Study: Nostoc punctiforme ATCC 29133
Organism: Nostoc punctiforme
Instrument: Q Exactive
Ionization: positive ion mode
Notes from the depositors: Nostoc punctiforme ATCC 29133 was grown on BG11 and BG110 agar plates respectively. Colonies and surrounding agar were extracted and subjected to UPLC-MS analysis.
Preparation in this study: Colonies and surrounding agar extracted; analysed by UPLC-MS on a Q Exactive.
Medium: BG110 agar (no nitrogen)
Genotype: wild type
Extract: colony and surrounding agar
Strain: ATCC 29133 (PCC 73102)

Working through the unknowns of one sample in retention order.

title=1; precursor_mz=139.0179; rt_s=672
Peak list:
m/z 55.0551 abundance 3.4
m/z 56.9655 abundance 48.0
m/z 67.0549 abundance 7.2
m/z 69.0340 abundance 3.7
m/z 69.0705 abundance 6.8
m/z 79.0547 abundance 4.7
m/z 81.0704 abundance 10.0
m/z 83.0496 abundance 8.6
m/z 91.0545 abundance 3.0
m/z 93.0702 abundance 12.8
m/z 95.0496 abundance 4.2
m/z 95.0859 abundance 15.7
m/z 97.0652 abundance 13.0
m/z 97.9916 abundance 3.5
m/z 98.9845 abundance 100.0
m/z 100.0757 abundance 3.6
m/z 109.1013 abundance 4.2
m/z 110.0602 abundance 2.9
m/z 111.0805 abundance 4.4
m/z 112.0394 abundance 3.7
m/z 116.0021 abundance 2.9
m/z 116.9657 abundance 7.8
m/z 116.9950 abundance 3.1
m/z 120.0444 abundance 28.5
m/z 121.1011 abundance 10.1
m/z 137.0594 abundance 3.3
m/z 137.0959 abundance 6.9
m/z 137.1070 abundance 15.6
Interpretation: No formula scored well. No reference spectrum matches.

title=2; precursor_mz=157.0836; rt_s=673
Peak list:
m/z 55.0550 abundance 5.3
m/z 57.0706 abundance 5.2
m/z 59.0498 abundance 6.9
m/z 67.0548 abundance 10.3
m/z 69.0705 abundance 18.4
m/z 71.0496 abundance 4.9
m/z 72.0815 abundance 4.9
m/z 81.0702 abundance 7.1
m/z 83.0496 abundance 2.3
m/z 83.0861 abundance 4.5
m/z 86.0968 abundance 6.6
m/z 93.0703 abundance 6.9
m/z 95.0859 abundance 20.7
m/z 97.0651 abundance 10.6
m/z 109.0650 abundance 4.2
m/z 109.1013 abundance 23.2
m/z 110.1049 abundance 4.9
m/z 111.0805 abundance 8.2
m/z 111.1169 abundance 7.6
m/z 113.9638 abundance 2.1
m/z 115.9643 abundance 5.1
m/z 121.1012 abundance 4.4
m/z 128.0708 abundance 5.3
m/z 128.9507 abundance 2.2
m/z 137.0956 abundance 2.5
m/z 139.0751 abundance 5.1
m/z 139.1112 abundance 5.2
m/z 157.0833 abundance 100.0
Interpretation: Small ions: 128.0708 C6H10NO2+, 83.0496 C5H7O+, 59.0498 C3H7O+, 57.0706 C4H9+. No formula scored well. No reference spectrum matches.

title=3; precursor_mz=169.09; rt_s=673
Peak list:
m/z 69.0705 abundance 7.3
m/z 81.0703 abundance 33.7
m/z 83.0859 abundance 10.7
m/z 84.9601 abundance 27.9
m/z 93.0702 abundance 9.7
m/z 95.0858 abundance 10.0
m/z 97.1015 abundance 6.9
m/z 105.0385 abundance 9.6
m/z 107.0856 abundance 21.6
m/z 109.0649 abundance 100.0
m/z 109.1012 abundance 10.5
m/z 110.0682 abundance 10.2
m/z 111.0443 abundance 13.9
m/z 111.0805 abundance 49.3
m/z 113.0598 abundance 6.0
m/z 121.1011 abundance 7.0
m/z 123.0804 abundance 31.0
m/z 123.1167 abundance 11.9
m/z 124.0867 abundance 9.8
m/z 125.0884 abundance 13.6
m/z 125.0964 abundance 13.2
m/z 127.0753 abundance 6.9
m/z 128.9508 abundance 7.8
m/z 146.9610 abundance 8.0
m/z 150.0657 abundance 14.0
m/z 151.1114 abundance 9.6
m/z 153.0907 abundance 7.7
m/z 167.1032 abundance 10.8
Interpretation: Small ions: 123.1167 C9H15+, 121.1011 C9H13+. No formula scored well. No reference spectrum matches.

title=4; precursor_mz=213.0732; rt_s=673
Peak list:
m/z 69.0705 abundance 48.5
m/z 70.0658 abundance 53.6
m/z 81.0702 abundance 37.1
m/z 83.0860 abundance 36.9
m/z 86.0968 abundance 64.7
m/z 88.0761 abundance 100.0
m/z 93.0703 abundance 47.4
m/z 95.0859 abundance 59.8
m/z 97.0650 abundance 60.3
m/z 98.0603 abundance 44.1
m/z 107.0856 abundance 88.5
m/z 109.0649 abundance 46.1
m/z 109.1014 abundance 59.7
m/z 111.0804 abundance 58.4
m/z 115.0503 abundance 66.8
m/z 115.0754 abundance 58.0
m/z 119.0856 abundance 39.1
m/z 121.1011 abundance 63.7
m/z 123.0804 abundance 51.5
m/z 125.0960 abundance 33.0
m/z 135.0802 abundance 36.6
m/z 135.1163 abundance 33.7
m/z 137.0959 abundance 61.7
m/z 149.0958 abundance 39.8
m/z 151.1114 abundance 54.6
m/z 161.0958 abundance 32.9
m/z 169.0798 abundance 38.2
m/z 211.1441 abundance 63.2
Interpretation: Small ions: 115.0754 C6H11O2+, 97.0650 C6H9O+, 83.0860 C6H11+, 81.0702 C6H9+, 69.0705 C5H9+. No formula scored well. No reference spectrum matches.

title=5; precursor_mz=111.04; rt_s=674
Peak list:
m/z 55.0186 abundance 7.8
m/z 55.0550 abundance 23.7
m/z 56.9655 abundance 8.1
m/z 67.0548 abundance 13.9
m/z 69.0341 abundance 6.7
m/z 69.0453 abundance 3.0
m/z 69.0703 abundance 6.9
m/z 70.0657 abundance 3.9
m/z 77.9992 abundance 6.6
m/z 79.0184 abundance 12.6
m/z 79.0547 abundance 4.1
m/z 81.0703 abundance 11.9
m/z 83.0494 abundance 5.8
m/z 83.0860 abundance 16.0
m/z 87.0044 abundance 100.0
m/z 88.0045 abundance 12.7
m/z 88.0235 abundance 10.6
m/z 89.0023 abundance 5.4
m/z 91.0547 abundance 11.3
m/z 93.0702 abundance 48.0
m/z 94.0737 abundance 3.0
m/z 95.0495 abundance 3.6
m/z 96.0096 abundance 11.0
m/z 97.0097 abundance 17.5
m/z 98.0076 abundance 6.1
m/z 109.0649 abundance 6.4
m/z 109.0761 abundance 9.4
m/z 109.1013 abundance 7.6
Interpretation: No formula scored well. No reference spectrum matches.

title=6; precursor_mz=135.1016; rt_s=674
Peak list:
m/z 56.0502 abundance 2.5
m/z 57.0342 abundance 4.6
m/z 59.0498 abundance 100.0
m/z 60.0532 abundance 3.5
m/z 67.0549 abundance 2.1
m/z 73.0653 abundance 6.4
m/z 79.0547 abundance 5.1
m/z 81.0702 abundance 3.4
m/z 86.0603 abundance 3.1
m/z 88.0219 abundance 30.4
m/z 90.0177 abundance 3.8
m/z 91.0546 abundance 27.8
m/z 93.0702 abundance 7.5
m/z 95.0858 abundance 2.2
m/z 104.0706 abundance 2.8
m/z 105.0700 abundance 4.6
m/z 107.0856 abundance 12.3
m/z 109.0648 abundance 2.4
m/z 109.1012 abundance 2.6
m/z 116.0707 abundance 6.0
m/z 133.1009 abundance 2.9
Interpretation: Small ions: 73.0653 C4H9O+, 59.0498 C3H7O+. No formula scored well. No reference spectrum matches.

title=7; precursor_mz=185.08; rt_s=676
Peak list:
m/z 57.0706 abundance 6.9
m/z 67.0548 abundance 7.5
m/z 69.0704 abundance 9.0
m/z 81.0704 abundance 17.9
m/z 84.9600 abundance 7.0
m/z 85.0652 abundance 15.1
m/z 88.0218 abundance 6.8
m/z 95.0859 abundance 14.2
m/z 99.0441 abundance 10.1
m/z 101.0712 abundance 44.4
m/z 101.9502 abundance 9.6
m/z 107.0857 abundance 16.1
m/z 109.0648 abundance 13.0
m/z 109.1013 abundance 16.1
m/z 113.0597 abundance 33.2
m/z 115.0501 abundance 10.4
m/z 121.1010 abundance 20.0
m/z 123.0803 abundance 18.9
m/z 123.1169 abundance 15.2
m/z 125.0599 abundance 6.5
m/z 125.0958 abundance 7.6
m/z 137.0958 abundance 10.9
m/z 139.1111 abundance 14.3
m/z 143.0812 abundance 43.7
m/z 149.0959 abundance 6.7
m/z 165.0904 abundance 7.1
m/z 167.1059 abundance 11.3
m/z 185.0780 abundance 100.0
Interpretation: Small ions: 143.0812 C6H11N2O2+, 125.0599 C7H9O2+, 115.0501 C4H7N2O2+, 113.0597 C6H9O2+, 109.1013 C8H13+, 109.0648 C7H9O+, 107.0857 C8H11+, 99.0441 C5H7O2+, 95.0859 C7H11+, 85.0652 C5H9O+, 81.0704 C6H9+, 69.0704 C5H9+, 67.0548 C5H7+, 57.0706 C4H9+. No formula scored well. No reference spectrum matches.

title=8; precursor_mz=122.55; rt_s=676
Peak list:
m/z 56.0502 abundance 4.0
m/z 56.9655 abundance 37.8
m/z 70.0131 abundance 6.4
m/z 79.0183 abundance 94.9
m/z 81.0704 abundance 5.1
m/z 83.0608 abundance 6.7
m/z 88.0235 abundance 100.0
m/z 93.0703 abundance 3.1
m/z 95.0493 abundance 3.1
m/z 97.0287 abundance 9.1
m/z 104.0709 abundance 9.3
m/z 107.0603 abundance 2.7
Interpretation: No formula scored well. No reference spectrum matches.

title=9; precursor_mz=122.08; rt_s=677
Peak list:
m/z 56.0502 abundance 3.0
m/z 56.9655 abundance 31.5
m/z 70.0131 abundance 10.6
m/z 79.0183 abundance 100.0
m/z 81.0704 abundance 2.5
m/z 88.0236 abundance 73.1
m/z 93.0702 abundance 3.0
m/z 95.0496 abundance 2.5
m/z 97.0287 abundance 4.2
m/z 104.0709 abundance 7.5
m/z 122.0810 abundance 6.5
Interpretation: Small ions: 104.0709 C4H10NO2+. No formula scored well. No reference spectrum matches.

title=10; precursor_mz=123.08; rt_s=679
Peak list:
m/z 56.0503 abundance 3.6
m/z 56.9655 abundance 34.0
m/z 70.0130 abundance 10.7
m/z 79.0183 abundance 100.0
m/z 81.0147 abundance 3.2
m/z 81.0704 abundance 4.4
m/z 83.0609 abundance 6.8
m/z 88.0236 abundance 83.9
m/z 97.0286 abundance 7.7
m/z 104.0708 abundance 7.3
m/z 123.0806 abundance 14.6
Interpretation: Small ions: 83.0609 C4H7N2+, 79.0183 C5H3O+. No formula scored well. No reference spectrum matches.

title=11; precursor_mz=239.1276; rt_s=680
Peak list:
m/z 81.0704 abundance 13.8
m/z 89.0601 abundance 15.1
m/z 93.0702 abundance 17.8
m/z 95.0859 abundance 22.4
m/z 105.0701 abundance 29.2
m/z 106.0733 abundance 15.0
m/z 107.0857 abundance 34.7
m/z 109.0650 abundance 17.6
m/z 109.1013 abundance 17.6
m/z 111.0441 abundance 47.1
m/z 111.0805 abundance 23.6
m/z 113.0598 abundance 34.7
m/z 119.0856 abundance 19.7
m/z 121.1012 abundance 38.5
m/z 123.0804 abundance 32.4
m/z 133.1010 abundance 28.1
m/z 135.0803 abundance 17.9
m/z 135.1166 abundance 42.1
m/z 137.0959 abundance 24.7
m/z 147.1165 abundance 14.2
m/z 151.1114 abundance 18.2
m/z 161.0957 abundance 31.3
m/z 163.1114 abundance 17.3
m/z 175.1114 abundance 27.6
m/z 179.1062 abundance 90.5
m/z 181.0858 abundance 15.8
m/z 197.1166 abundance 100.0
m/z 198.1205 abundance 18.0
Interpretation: Small ions: 147.1165 C11H15+, 135.1166 C10H15+, 133.1010 C10H13+, 121.1012 C9H13+, 119.0856 C9H11+, 113.0598 C6H9O2+, 111.0805 C7H11O+, 111.0441 C6H7O2+, 109.1013 C8H13+, 109.0650 C7H9O+, 107.0857 C8H11+, 105.0701 C8H9+, 95.0859 C7H11+, 93.0702 C7H9+, 89.0601 C4H9O2+, 81.0704 C6H9+. Often a marker: 89.0601 (polyethylene glycol unit); isomers are possible. No formula scored well. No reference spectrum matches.

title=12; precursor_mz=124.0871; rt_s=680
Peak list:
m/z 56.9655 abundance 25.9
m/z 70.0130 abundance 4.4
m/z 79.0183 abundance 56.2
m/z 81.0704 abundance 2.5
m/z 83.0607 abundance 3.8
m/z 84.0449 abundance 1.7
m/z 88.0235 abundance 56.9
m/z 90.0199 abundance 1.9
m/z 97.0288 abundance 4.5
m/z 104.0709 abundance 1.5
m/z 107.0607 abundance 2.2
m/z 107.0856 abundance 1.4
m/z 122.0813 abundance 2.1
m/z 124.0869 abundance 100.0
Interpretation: Small ions: 83.0607 C4H7N2+. No formula scored well. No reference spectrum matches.

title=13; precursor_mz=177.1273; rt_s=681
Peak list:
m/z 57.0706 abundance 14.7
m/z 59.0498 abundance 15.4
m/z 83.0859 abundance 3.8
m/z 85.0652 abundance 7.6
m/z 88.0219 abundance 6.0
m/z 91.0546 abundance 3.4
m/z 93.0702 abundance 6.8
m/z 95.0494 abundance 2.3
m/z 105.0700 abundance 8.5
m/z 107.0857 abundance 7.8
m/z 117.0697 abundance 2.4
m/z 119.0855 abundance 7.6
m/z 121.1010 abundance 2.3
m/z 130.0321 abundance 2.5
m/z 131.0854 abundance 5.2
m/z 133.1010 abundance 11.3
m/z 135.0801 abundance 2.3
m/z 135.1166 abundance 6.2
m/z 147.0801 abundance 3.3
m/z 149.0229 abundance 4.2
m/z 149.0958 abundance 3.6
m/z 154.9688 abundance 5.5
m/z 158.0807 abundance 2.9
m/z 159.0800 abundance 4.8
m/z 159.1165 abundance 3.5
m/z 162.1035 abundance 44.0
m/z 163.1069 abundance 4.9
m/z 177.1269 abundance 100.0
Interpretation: Small ions: 159.1165 C12H15+, 135.1166 C10H15+, 133.1010 C10H13+, 131.0854 C10H11+, 121.1010 C9H13+, 119.0855 C9H11+, 117.0697 C9H9+, 107.0857 C8H11+, 105.0700 C8H9+, 95.0494 C6H7O+, 93.0702 C7H9+, 91.0546 C7H7+, 85.0652 C5H9O+, 83.0859 C6H11+, 59.0498 C3H7O+, 57.0706 C4H9+. No formula scored well. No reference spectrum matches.

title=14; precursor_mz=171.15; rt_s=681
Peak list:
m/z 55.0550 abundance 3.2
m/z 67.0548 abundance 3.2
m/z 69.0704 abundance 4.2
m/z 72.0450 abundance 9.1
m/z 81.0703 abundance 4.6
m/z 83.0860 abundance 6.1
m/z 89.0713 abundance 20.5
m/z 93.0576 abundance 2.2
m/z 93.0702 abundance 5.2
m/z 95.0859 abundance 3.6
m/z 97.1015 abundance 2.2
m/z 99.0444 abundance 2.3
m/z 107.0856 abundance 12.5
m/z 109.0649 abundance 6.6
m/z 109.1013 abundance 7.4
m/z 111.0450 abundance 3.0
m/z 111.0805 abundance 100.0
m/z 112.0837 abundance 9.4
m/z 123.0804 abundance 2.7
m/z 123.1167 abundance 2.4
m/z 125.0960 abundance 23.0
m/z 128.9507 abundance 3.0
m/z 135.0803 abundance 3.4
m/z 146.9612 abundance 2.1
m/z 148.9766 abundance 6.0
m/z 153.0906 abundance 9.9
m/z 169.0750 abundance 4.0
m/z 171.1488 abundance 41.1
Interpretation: Small ions: 111.0805 C7H11O+, 109.1013 C8H13+, 89.0713 C3H9N2O+, 83.0860 C6H11+, 72.0450 C3H6NO+. No formula scored well. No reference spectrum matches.

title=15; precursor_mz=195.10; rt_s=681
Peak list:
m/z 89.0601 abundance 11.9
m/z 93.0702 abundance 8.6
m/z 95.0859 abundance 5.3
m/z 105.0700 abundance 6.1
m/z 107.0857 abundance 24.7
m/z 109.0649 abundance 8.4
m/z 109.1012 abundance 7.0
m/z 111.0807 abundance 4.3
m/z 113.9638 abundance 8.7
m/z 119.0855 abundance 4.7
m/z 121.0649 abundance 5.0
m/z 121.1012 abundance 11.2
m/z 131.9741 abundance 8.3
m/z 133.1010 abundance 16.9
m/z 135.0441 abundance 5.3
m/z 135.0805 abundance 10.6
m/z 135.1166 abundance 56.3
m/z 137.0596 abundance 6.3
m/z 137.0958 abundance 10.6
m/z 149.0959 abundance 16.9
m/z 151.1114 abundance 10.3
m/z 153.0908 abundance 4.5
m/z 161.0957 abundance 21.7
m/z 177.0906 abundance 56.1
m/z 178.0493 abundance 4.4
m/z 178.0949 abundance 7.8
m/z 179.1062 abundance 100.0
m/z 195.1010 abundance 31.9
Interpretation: Small ions: 135.1166 C10H15+, 135.0805 C9H11O+, 133.1010 C10H13+, 121.1012 C9H13+, 109.1012 C8H13+, 109.0649 C7H9O+, 107.0857 C8H11+, 105.0700 C8H9+, 95.0859 C7H11+, 93.0702 C7H9+, 89.0601 C4H9O2+. No formula scored well. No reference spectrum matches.

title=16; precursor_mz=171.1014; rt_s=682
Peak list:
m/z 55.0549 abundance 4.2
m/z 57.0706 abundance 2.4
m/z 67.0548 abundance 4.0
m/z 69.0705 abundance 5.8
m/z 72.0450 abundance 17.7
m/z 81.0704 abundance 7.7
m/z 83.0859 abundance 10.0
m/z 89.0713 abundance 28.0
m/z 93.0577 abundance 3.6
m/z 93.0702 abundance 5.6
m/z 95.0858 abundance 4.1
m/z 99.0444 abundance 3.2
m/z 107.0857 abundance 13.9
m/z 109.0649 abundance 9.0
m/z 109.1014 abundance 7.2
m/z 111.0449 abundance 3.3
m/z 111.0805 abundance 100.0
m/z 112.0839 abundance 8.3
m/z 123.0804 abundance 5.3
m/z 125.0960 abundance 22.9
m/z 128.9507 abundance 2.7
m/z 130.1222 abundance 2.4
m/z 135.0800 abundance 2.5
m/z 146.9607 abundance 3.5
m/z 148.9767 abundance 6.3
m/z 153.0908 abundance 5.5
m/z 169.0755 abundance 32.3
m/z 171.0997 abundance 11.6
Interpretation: Small ions: 111.0805 C7H11O+, 109.1014 C8H13+, 109.0649 C7H9O+, 107.0857 C8H11+, 93.0702 C7H9+, 83.0859 C6H11+, 81.0704 C6H9+, 69.0705 C5H9+. No formula scored well. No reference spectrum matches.

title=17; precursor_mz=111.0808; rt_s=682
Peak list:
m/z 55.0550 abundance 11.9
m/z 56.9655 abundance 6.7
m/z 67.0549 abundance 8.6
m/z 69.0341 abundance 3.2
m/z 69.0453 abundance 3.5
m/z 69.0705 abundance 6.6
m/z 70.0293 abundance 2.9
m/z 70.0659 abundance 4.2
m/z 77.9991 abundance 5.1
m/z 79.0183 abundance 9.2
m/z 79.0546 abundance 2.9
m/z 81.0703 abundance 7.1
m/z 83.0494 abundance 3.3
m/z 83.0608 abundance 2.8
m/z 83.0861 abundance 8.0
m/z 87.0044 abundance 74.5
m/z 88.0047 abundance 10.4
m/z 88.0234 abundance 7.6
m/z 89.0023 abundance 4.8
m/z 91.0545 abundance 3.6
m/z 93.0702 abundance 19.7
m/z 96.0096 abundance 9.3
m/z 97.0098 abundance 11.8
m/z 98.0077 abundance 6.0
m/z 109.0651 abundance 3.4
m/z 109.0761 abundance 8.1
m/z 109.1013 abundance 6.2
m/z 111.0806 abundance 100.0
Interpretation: Small ions: 93.0702 C7H9+, 83.0861 C6H11+, 81.0703 C6H9+, 70.0659 C4H8N+, 69.0705 C5H9+, 67.0549 C5H7+, 55.0550 C4H7+. No formula scored well. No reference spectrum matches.

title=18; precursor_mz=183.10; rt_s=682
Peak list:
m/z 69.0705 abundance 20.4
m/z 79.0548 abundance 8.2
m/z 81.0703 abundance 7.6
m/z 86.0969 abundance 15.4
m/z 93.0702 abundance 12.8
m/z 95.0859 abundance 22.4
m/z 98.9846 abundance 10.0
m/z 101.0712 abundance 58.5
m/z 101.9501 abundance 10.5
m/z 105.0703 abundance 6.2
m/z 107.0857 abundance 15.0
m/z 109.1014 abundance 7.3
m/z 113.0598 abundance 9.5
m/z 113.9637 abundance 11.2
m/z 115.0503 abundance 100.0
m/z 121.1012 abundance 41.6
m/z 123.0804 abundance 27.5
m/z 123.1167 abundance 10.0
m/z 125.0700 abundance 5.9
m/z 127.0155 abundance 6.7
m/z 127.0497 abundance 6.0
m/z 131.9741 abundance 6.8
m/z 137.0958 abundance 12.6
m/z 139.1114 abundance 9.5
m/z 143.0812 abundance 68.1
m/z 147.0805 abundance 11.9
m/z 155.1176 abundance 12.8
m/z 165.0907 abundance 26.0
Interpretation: Small ions: 143.0812 C6H11N2O2+, 123.1167 C9H15+, 121.1012 C9H13+, 115.0503 C4H7N2O2+, 113.0598 C6H9O2+, 109.1014 C8H13+, 107.0857 C8H11+, 95.0859 C7H11+, 93.0702 C7H9+, 81.0703 C6H9+, 69.0705 C5H9+. No formula scored well. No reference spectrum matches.

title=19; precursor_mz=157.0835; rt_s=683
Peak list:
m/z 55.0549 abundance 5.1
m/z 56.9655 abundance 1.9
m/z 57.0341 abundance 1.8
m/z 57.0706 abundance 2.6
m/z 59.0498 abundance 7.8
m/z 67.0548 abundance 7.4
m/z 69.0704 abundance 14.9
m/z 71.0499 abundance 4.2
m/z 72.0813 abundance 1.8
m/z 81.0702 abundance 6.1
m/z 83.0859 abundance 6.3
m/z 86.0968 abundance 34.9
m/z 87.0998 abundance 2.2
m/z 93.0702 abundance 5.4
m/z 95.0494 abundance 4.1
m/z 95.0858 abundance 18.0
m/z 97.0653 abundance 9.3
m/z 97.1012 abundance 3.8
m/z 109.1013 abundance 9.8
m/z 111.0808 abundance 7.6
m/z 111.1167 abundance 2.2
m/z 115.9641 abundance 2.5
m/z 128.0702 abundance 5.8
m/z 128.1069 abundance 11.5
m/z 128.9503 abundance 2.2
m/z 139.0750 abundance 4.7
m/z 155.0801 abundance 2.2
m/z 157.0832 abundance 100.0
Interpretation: Small ions: 59.0498 C3H7O+, 57.0706 C4H9+. No formula scored well. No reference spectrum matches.
